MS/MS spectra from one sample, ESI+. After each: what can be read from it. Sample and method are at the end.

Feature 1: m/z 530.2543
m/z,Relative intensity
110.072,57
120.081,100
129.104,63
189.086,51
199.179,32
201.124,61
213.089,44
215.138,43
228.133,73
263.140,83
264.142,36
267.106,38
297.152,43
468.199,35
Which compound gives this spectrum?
Low-mass fragments fit 120.081 C8H10N+. Commonly read as 120.081 (phenylalanine immonium), though other structures fit. No confident formula. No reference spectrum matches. RT 3.2 min.

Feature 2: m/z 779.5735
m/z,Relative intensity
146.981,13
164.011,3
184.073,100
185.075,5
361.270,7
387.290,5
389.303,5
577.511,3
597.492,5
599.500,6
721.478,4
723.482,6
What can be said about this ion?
Tentative composition C45H81NO7P+. RT 9.0 min.

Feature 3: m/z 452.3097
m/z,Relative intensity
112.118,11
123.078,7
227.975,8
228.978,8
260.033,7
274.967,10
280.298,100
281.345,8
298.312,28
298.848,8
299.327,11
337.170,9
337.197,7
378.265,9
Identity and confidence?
A weak lead: LPE O-17:1, C22H46NO6P, [M+H]+. RT 7.1 min.
Assigned peaks: 298.312 C19H40NO+ | 280.298 C19H38N+

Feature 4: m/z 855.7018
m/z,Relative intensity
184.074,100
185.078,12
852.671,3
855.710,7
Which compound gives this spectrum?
A weak lead: PC O-42:3, C50H96NO7P, [M+H]+. What was isolated is the M+1 isotope of that ion. RT 9.7 min.

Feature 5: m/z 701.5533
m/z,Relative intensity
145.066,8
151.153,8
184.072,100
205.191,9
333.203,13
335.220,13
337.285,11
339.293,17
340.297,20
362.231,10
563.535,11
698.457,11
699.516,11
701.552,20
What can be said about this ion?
A weak lead: SM 34:2;O2, C39H77N2O6P, [M+H]+. This scan alone may not settle the call. RT 11.8 min.
Assigned peaks: 701.552 C39H78N2O6P+ (precursor) | 205.191 C10H25N2O2+ | 145.066 C10H9O+

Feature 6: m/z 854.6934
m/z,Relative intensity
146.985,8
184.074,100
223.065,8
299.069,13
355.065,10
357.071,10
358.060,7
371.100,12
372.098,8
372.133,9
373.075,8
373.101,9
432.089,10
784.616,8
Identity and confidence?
C50H97NO7P+; most likely C50H96NO7P as [M+H]+. No structure assigned. This scan alone may not settle the call. RT 11.4 min.
Assigned peaks: 784.616 C45H87NO7P+ | 146.985 C4H4O4P+

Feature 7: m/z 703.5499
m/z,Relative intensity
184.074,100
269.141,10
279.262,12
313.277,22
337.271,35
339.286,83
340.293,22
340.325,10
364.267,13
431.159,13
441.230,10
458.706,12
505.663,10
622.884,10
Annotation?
Tentative composition C39H77NO7P+. What was isolated is the M+1 isotope of that ion. RT 6.2 min.

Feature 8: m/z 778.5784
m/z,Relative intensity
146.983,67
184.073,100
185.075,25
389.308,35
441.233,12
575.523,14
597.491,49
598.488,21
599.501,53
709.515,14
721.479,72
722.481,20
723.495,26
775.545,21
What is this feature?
Tentative composition C45H81NO7P+. Class: Glycerophospholipids. This scan alone may not settle the call. RT 12.4 min.
Assigned peaks: 709.515 C41H74O7P+ | 599.501 C39H67O4+ | 597.491 C39H65O4+ | 146.983 C4H4O4P+

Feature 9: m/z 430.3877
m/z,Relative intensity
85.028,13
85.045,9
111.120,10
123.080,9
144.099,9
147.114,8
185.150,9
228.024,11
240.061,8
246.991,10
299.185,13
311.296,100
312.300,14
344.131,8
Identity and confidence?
Tentative composition C25H52NO4+. RT 8.6 min.
Assigned peaks: 311.296 C20H39O2+ | 123.080 C8H11O+ | 85.028 C4H5O2+

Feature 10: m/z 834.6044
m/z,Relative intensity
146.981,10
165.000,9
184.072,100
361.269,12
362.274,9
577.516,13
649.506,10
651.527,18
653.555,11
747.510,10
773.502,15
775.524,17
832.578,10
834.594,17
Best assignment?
C48H85NO8P+; most likely C48H84NO8P as [M+H]+. No structure assigned. Class: Glycerophospholipids. RT 8.2 min.
Assigned peaks: 834.594 C48H85NO8P+ (precursor) | 775.524 C45H76O8P+ | 653.555 C43H73O4+ | 577.516 C37H69O4+

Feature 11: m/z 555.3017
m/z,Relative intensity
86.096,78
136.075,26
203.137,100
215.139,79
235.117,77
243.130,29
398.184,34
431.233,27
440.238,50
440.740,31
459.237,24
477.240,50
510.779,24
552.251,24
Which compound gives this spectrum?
Low-mass fragments fit 86.096 C5H12N+. Commonly read as 86.096 (leucine or isoleucine immonium), though other structures fit. No confident formula. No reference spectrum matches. RT 3.9 min.

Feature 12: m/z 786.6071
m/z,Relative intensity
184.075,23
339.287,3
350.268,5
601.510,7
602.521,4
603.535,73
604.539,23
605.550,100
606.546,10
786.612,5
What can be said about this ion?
Tentative composition C44H85NO8P+. Class: Glycerophospholipids. This scan alone may not settle the call. RT 5.8 min.
Assigned peaks: 606.546 C38H72NO4+ | 605.550 C39H73O4+ | 603.535 C39H71O4+ | 350.268 C21H36NO3+

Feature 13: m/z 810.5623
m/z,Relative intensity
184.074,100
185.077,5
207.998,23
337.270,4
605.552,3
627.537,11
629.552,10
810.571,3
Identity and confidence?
C45H81NO9P+; most likely C45H80NO9P as [M+H]+. No structure assigned. Class: Glycerophospholipids. RT 7.2 min.
Assigned peaks: 810.571 C45H81NO9P+ (precursor) | 629.552 C41H73O4+ | 627.537 C41H71O4+

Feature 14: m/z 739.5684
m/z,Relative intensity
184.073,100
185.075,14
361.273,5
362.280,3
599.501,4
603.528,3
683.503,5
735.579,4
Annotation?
Tentative composition C40H81N2NaO6P+. RT 8.8 min.
Assigned peaks: 683.503 C36H73N2NaO6P+

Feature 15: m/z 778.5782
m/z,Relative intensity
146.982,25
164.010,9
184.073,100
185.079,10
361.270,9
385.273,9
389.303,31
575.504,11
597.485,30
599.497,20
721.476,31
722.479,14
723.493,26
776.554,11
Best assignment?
Tentative composition C45H81NO7P+. This scan alone may not settle the call. RT 13.1 min.
Assigned peaks: 575.504 C37H67O4+ | 389.303 C25H41O3+ | 361.270 C23H37O3+ | 185.079 C9H13O4+ | 164.010 C4H7NO4P+

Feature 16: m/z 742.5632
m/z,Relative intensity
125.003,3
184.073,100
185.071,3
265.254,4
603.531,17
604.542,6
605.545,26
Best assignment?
Tentative composition C40H82NNaO7P+. Another ion of the same compound would help confirm this. RT 7.9 min.
Assigned peaks: 604.542 C35H75NO4P+

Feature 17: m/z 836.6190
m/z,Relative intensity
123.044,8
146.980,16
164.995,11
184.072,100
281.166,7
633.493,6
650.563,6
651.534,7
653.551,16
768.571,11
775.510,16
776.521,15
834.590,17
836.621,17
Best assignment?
A weak lead: PC 40:5, C48H86NO8P, [M+H]+. RT 11.6 min.
Assigned peaks: 836.621 C48H87NO8P+ (precursor) | 164.995 C4H6O5P+ | 123.044 C7H7O2+

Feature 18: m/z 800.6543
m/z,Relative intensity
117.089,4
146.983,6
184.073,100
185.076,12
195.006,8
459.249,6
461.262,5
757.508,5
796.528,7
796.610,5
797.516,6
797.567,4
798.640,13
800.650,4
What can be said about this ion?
Likely the lipid PC O-38:2 (C46H90NO7P, [M+H]+). RT 12.5 min.
Assigned peaks: 800.650 C46H91NO7P+ (precursor) | 461.262 C23H42O7P+

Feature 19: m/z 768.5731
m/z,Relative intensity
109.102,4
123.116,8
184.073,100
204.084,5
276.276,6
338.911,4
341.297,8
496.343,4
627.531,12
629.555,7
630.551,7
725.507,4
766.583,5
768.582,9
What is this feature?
Tentative composition C40H83NO10P+. RT 7.3 min.
Assigned peaks: 768.582 C40H83NO10P+ (precursor) | 123.116 C9H15+ | 109.102 C8H13+

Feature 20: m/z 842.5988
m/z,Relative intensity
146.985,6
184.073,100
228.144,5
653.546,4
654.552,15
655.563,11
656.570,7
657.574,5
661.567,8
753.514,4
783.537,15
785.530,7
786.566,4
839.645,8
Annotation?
Tentative composition C48H86NNaO7P+. Another ion of the same compound would help confirm this. RT 9.2 min.
Assigned peaks: 753.514 C44H75NaO6P+ | 146.985 C4H4O4P+

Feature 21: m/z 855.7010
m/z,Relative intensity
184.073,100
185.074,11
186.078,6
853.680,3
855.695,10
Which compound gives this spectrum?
A weak lead: PC O-42:3, C50H96NO7P, [M+H]+. What was isolated is the M+1 isotope of that ion. RT 8.6 min.

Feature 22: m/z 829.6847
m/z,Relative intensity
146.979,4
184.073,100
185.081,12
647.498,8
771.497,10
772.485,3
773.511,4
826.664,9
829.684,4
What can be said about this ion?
A weak lead: PC O-40:2, C48H94NO7P, [M+H]+. What was isolated is the M+1 isotope of that ion. RT 10.4 min.

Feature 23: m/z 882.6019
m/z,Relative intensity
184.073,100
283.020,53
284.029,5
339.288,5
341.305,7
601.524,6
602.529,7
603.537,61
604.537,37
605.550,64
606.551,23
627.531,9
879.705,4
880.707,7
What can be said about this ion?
Tentative composition C45H89NO13P+. Another ion of the same compound would help confirm this. RT 13.3 min.
Assigned peaks: 605.550 C39H73O4+ | 604.537 C35H75NO4P+ | 603.537 C39H71O4+ | 602.529 C35H73NO4P+ | 341.305 C21H41O3+ | 339.288 C21H39O3+ | 283.020 C8H12O9P+

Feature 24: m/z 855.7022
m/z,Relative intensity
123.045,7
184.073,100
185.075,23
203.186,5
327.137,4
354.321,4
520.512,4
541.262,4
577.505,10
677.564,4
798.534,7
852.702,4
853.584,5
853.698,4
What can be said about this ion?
Likely the lipid PC O-42:3 (C50H96NO7P, [M+H]+). What was isolated is the M+1 isotope of that ion. RT 8.1 min.

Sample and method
Organism: Homo sapiens
Acquired on: maXis
Material: sputum
Clinical group: cystic fibrosis
Extract: ethyl acetate and methanol
Method: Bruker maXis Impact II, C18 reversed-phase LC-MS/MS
Dataset: Longitudinal CF Sputum Samples
Repository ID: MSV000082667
